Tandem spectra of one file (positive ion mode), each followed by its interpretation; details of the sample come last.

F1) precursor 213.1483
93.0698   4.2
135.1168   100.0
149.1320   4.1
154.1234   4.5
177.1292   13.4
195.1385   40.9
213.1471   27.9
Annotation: Losses from the precursor: H2O to 195.1385. Ion C12H21O3+, likely [M+H]+ of C12H20O3; structure open. This scan alone may not settle the call. (p = 0.91). Elutes at 156 s.
Structure candidates for C12H20O3 [M+H]+, most likely first: cucurbic acid, CCC=CCC1C(O)CCC1CC(=O)O 0.44; CCC=CCC1CCC(O)C1CC(=O)O 0.04; CCCCCC12OC(=O)CC1CCC2O 0.03; none of these 0.49

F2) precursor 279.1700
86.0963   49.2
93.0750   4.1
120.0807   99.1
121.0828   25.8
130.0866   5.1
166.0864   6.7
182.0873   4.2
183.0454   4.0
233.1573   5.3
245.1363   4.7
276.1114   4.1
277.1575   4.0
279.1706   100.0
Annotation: Ion C15H23N2O3+, likely [M+H]+ of C15H22N2O3; structure open. Class: Carboxylic acids and derivatives. This scan alone may not settle the call. (p = 0.80). Elutes at 157 s.

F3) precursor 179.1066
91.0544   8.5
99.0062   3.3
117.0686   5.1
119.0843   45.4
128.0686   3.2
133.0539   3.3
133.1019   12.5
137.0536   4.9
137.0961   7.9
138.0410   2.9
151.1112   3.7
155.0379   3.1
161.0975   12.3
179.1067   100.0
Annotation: Losses from the precursor: C2H2O to 137.0961, CH2O2 to 133.1019. Composition C11H15O2+; not identified further. This scan alone may not settle the call. Elutes at 157 s.

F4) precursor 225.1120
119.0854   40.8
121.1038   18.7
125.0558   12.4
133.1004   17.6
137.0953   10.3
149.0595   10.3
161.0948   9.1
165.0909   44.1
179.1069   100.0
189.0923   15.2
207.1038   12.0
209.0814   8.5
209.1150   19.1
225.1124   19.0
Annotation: Losses from the precursor: CH2O2 to 179.1069, C2H4O2 to 165.0909. Ion C12H17O4+, likely [M+H]+ of C12H16O4; structure open. (p = 0.81). Elutes at 159 s.

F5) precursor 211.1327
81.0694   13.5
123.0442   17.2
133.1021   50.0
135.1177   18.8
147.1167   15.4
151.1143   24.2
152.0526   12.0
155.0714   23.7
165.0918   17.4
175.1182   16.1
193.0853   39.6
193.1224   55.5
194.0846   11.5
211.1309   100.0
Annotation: Losses from the precursor: H2O to 193.1224, C2H6O to 165.0918, CH2O2 + H2O to 147.1167. Low-mass fragments fit 147.1167 C11H15+, 123.0442 C7H7O2+, 81.0694 C6H9+. Formula: undetermined. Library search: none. Elutes at 160 s.

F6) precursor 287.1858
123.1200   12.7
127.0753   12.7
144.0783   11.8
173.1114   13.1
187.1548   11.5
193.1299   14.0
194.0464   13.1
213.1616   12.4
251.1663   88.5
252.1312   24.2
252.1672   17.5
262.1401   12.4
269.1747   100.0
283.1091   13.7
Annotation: Losses from the precursor: H2O to 269.1747. Composition C15H27O5+; not identified further. This scan alone may not settle the call. Elutes at 160 s.

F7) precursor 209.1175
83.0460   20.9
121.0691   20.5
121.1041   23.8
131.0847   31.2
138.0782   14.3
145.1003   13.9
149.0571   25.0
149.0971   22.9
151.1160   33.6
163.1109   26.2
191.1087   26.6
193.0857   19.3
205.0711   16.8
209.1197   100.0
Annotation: Losses from the precursor: C2H4O2 to 149.0971. Formula: undetermined. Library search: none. Elutes at 161 s.

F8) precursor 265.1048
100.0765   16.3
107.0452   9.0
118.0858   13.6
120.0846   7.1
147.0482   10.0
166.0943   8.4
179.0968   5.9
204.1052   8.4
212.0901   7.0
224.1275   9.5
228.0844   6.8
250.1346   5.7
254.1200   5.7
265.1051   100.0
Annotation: Tentative composition C12H18NaO5+. This ion alone may not settle the call. Elutes at 162 s.

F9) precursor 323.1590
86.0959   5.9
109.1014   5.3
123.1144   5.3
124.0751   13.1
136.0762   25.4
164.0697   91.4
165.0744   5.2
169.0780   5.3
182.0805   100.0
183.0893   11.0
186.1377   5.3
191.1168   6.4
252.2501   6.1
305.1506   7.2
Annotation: Tentative composition C16H23N2O5+. (p = 0.51). Elutes at 162 s.

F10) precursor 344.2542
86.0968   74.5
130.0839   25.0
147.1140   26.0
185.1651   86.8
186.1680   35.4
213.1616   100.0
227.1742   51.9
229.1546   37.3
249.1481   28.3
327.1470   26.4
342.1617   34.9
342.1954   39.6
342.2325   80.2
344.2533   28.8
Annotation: Composition C17H34N3O4+; not identified further. This scan alone may not settle the call. Elutes at 163 s.

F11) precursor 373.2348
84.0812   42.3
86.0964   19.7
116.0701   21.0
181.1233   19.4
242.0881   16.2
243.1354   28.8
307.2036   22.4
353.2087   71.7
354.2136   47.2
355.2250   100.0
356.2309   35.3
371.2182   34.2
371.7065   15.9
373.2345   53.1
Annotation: Losses from the precursor: H2O to 355.2250. Low-mass fragments fit 116.0701 C5H10NO2+, 86.0964 C5H12N+, 84.0812 C5H10N+. Formula: undetermined. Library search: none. Elutes at 163 s.

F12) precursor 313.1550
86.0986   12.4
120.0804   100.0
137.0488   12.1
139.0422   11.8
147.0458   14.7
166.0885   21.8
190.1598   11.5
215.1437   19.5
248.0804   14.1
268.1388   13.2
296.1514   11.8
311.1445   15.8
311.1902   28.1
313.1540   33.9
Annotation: Composition C18H21N2O3+; not identified further. This scan alone may not settle the call. Elutes at 167 s.

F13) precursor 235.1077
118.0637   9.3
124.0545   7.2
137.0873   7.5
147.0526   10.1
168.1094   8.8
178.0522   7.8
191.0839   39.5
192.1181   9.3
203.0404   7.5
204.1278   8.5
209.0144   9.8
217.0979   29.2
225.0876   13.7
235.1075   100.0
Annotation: Losses from the precursor: H2O to 217.0979. Tentative composition C12H15N2O3+. Elutes at 168 s.

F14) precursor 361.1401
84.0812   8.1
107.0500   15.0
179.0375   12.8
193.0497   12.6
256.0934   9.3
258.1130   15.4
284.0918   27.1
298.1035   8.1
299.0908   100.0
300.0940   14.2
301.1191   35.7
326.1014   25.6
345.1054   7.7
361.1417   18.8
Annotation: Losses from the precursor: C2H4O2 to 301.1191. Tentative composition C18H21N2O6+. This scan alone may not settle the call. (p = 0.81). Elutes at 169 s.

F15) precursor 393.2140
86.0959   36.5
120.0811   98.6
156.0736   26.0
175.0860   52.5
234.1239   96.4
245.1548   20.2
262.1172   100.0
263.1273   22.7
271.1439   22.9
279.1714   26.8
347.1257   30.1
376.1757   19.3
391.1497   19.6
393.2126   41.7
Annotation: Tentative composition C19H29N4O5+. This scan alone may not settle the call. Elutes at 169 s.

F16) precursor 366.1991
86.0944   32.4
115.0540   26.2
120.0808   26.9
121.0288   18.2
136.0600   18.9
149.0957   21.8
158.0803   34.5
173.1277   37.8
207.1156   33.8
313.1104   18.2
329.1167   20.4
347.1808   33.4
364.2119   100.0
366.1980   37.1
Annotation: Low-mass fragments fit 149.0957 C10H13O+, 120.0808 C8H10N+, 115.0540 C9H7+. Formula: undetermined. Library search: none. Elutes at 169 s.

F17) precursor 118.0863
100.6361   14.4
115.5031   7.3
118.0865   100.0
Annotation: Composition C5H12NO2+; not identified further. This scan alone may not settle the call. Elutes at 170 s.

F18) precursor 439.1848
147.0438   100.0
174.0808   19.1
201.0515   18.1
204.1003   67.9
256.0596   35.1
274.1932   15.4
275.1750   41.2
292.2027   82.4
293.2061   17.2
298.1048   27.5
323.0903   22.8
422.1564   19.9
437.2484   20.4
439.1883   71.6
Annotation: Tentative composition C24H27N2O6+. This scan alone may not settle the call. Elutes at 171 s.

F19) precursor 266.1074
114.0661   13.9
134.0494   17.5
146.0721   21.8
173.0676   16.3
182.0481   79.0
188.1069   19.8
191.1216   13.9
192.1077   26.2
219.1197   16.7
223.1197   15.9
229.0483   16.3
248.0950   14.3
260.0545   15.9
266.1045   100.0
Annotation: Losses from the precursor: C2H2O3 to 192.1077. Low-mass fragments fit 114.0661 C4H8N3O+. Formula: undetermined. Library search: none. Elutes at 171 s.

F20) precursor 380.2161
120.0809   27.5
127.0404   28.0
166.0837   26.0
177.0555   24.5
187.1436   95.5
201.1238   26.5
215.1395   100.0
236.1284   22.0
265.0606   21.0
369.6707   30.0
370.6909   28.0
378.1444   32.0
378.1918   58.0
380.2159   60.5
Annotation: Tentative composition C19H30N3O5+. This scan alone may not settle the call. Elutes at 172 s.

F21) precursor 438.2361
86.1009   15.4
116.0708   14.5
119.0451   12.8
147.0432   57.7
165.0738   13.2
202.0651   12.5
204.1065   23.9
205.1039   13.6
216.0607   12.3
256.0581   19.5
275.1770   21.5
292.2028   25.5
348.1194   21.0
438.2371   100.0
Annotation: Low-mass fragments fit 116.0708 C5H10NO2+. Formula: undetermined. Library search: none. Elutes at 173 s.

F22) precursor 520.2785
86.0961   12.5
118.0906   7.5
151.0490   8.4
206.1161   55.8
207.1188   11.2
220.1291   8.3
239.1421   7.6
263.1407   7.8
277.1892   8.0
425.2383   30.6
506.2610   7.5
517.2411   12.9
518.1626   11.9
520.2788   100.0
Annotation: Low-mass fragments fit 86.0961 C5H12N+. Formula: undetermined. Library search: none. Elutes at 173 s.

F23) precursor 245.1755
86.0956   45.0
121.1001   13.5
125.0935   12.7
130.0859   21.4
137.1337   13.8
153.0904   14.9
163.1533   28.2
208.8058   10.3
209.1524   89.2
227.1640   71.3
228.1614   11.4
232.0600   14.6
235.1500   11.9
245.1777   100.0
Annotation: Losses from the precursor: H2O to 227.1640. Formula: undetermined. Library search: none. Elutes at 177 s.

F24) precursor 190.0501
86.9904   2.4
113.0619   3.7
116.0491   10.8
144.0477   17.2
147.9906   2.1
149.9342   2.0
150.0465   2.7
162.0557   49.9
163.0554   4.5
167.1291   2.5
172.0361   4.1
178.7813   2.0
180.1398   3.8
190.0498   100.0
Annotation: Losses from the precursor: CO to 162.0557, C2H2O3 to 116.0491. Ion C10H8NO3+, likely [M+H]+ of C10H7NO3; structure open. This scan alone may not settle the call. (p = 0.85). Elutes at 181 s.
Structure candidates for C10H7NO3 [M+H]+, most likely first: Kynurenic acid, O=C(O)c1cc(=O)c2ccccc2[nH]1 0.47; 8-hydroxy-2-quinolinecarboxylic acid, O=C(O)c1ccc2cccc(O)c2n1 0.09; none of these 0.44

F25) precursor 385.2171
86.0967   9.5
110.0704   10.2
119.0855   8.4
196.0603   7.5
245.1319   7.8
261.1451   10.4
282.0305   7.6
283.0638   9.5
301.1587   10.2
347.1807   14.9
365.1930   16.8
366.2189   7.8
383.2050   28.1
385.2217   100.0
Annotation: Low-mass fragments fit 119.0855 C9H11+, 86.0967 C5H12N+. Formula: undetermined. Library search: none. Elutes at 181 s.

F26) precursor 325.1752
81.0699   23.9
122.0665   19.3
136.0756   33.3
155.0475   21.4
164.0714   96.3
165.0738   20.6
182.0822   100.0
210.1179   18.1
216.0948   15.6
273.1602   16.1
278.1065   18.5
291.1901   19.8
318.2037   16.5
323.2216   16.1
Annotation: Tentative composition C16H25N2O5+. This ion alone may not settle the call. Elutes at 182 s.

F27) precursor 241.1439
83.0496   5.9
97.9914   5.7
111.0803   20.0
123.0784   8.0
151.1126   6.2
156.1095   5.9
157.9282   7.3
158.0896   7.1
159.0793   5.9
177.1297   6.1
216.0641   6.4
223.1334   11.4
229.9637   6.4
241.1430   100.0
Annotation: Losses from the precursor: H2O to 223.1334. Tentative composition C13H21O4+. This scan alone may not settle the call. Elutes at 183 s.

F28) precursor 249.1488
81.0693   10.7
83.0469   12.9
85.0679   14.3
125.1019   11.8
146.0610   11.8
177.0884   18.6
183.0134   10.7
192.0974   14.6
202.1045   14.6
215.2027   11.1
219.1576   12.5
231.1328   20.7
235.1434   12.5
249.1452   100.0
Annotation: Low-mass fragments fit 81.0693 C6H9+. Formula: undetermined. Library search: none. Elutes at 183 s.

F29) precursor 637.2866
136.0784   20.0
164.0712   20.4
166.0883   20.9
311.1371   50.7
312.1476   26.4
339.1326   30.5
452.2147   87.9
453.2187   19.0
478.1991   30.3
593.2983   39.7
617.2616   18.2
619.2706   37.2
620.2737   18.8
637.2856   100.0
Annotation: Losses from the precursor: CO2 to 593.2983. Ion C33H41N4O9+, likely [M+H]+ of C33H40N4O9; structure open. (p = 0.86). Elutes at 186 s.
Structure candidates for C33H40N4O9 [M+H]+, most likely first: CC1=C(CCC(=O)O)C(=Cc2[nH]c(CC3NC(=O)C(C(O)CO)=C3C)c(C)c2CCC(=O)O)N=C1C=C1NC(=O)C(C)=C1CCO (in silico) 0.06; Cc1c(C=O)[nH]c(Cc2[nH]c3c(c2C)C(=O)C(C(=O)O)C3c2[nH]c(CC3NC(=O)C(CO)C3C)c(C)c2CCC(=O)O)c1CCO (in silico) 0.04; none of these 0.90

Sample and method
Source: Mus musculus
Mass spectrometer: maXis
Preparation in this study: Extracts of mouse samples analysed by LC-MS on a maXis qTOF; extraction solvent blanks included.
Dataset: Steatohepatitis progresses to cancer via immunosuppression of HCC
Keywords: HCC, NAFLD, NASH
Accession: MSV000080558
